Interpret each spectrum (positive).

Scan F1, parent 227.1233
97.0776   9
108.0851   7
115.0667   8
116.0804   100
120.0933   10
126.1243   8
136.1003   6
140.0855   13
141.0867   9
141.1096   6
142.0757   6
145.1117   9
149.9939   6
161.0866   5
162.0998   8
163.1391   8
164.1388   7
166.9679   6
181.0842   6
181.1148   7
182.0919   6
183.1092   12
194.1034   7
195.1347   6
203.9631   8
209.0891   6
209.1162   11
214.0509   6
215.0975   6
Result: Low-mass fragments fit 97.0776 C5H9N2+. Candidate ion formulas, none certain: C8H15N6O2+, score 0.15. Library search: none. Retention 519 s.

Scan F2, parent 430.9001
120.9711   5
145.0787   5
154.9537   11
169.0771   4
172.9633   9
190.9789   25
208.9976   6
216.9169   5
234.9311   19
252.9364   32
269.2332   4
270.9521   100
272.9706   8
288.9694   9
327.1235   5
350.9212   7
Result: Likely inorganic or metal-containing ion. (p = 0.80). Retention 287 s.

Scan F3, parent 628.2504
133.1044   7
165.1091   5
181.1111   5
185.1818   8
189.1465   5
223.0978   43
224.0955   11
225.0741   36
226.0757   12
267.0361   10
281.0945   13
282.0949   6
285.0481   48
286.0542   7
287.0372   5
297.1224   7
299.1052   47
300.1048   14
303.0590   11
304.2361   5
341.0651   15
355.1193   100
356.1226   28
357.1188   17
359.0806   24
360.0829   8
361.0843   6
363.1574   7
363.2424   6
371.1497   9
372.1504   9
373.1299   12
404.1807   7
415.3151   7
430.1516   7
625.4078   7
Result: Likely siloxane background ion. A better scan would help confirm this. (p = 0.80). Retention 741 s.

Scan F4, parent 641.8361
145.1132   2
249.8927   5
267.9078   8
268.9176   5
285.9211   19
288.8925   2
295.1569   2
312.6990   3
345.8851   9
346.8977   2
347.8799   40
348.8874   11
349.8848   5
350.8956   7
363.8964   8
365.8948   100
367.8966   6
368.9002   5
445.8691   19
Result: Likely inorganic or metal-containing ion. (p = 0.80). Retention 250 s.

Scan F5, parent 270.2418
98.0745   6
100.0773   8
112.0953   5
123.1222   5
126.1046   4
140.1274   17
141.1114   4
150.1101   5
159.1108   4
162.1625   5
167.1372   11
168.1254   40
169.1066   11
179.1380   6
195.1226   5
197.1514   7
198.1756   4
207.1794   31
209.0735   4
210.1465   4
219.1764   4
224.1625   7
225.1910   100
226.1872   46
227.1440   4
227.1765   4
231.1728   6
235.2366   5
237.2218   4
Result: Tentative composition C16H32NO2+. A better scan would help confirm this. Some main peaks are unassigned, so the spectrum may be mixed. Retention 801 s.

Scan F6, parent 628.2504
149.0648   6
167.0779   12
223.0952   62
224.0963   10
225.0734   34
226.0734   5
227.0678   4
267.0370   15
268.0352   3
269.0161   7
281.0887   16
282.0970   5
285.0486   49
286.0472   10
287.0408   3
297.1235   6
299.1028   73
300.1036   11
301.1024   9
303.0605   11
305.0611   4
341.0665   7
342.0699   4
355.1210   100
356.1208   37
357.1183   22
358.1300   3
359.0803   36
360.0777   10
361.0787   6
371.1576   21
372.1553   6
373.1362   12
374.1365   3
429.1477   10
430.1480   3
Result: Likely siloxane background ion. A better scan would help confirm this. (p = 0.93). Retention 745 s.

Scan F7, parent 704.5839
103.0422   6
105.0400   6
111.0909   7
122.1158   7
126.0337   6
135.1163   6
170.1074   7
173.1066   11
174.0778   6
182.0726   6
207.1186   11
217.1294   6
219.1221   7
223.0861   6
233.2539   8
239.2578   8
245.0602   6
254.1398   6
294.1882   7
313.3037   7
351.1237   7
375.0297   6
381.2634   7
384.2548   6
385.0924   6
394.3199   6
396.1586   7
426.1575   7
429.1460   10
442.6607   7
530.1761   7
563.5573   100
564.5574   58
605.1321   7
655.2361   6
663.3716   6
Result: Tentative composition C43H78NO6+. (p = 0.61). Retention 615 s.
Peaks:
- 563.5573 C41H71+
- 394.3199 C20H44NO6+
- 384.2548 C24H34NO3+
- 381.2634 C22H37O5+
- 254.1398 C13H20NO4+
- 219.1221 C10H19O5+
- 207.1186 C16H15+
- 174.0778 C7H12NO4+
- 135.1163 C10H15+

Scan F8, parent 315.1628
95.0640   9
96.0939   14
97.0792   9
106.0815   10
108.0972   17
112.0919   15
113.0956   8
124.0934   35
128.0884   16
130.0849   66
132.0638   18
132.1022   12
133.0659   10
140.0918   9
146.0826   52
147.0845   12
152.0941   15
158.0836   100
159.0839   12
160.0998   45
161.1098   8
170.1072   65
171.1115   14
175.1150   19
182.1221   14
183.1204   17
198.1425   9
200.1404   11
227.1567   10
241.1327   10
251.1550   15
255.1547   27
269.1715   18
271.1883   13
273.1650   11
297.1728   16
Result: Possibly a dimer of the ion at 158.0836. Mass differences fit C5H8O4 to 183.1204. Low-mass fragments fit 132.0638 C5H10NO3+. Formula: undetermined. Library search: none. Retention 647 s.

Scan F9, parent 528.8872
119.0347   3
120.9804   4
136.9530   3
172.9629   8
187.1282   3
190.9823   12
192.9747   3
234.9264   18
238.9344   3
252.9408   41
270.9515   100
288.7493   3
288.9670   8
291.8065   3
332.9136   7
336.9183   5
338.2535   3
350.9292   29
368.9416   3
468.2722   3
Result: Likely inorganic or metal-containing ion. (p = 0.80). Retention 279 s.

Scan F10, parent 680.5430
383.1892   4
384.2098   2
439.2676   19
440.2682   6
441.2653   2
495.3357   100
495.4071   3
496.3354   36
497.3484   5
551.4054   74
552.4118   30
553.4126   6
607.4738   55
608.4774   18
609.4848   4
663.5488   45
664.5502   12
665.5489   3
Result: Candidate ion formulas, none certain: C35H74N3O9+, score 0.09. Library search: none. Retention 808 s.

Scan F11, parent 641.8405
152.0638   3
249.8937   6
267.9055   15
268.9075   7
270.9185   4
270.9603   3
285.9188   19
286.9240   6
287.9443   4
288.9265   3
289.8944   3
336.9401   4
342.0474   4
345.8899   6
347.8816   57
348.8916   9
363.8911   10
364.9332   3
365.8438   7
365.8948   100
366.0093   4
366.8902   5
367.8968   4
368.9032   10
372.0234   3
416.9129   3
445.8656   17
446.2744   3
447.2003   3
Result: Likely inorganic or metal-containing ion. (p = 0.80). Retention 289 s.

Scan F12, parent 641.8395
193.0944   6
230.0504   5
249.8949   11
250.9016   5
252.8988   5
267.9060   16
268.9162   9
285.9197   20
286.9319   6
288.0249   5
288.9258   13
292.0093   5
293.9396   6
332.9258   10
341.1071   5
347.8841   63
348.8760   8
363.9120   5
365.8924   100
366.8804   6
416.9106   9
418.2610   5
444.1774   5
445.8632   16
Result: Likely inorganic or metal-containing ion. (p = 0.80). Retention 299 s.

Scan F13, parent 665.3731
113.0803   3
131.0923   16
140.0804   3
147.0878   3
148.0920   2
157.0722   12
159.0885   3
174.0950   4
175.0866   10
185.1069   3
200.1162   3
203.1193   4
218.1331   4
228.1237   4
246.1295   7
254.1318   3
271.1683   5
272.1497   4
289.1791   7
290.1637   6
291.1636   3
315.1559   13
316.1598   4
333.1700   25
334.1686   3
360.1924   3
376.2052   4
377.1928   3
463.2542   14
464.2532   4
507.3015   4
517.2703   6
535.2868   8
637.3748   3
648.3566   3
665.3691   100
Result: Mass differences fit CO to 637.3748. Formula: undetermined. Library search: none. Retention 291 s.

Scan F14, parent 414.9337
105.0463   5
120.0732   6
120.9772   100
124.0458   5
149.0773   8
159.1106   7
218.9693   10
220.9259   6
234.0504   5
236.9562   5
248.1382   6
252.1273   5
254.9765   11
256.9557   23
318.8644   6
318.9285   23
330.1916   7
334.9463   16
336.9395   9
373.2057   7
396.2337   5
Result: Likely inorganic or metal-containing ion. A better scan would help confirm this. (p = 0.77). Retention 294 s.

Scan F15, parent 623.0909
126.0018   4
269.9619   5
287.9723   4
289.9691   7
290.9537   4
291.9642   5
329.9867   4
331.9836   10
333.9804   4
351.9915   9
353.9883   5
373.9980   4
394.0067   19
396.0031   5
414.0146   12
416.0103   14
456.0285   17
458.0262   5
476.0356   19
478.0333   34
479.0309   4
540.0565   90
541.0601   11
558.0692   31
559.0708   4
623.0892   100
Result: Candidate ion formulas, none certain: C23H27O18S+, score 0.30. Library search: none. Retention 345 s.

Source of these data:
Study organism: Colostethus panamansis
Instrument: maXis
Medium: R2A broth
Setting: dorsal skin
Extract: ethyl acetate
Project: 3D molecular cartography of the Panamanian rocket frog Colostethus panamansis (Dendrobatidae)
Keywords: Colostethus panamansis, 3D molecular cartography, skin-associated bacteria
